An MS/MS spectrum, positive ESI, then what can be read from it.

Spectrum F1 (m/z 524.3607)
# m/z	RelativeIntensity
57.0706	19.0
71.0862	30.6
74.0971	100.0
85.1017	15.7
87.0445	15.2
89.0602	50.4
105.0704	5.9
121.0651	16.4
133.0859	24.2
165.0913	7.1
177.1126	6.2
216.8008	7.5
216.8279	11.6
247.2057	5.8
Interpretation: Fragments with one fitting formula: 165.0913 C10H13O2+, 133.0859 C6H13O3+, 121.0651 C8H9O+, 105.0704 C8H9+, 89.0602 C4H9O2+, 87.0445 C4H7O2+, 85.1017 C6H13+, 74.0971 C4H12N+. Observed at 606 s.

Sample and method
Source given for the study: environmental samples
Acquired on: Q Exactive HF
Preparation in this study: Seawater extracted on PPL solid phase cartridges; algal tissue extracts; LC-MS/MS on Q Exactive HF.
Setting: kelp forest site 1
Extract: PPL solid phase extraction
Water position: Benthos
Material: seawater dissolved organic matter
Study: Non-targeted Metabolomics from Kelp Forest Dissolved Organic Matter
